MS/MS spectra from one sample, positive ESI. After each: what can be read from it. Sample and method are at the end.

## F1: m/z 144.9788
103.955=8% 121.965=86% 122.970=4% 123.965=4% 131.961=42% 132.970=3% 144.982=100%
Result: Likely inorganic or metal-containing ion. Elutes at 594 s.

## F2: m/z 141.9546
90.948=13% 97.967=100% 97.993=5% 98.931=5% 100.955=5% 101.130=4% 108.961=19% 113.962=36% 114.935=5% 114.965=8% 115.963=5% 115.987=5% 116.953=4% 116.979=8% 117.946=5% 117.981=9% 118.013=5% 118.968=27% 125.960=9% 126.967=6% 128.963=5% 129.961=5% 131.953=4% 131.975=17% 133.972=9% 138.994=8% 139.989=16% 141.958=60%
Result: Likely inorganic or metal-containing ion. This scan alone may not settle the call. Elutes at 599 s.

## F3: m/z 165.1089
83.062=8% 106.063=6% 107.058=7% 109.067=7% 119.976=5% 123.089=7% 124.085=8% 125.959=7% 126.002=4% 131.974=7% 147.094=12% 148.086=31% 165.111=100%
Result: Ion C6H14N4Na+, likely [M+Na]+ of C6H14N4; structure open. This scan alone may not settle the call. Elutes at 598 s.
Peak formulas, by exact mass: m/z 106.063 C5H9NNa+ (loss of CH5N3) | m/z 107.058 C4H8N2Na+ (loss of C2H6N2) | m/z 123.089 C5H12N2Na+ (loss of CH2N2) | m/z 148.086 C6H11N3Na+ (loss of NH3) | m/z 165.111 C6H14N4Na+ (precursor)

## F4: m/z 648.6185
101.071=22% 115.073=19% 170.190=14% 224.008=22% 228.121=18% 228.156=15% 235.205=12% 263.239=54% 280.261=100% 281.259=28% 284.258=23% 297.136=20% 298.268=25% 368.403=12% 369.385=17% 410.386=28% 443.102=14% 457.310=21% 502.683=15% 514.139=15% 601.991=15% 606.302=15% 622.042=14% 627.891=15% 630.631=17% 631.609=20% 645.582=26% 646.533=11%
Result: By mass alone: 170.190 C11H24N+, 101.071 C4H9N2O+. Elutes at 589 s.

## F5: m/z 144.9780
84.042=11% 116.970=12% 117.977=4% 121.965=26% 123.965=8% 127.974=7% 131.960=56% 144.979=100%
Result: Likely inorganic or metal-containing ion. This scan alone may not settle the call. Elutes at 567 s.

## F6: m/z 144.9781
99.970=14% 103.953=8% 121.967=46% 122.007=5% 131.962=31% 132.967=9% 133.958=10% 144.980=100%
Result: Likely inorganic or metal-containing ion. Elutes at 569 s.

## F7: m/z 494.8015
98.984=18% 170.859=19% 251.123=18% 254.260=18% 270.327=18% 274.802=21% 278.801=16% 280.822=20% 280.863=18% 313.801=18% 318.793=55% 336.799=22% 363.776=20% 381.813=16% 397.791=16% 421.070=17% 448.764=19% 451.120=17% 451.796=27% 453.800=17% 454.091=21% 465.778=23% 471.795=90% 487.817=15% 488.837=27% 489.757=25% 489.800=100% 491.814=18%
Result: Losses from the precursor: HNCO to 451.796. Elutes at 587 s.

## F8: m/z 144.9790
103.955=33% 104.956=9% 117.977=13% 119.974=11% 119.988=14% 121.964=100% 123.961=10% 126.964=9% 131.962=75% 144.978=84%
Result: Likely inorganic or metal-containing ion. Elutes at 568 s.

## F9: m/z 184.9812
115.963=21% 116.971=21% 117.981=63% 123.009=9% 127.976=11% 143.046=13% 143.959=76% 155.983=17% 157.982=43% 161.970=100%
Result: Likely inorganic or metal-containing ion. This scan alone may not settle the call. Elutes at 569 s.

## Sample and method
Instrument: maXis
Run type: blank
Dataset: skin swabs
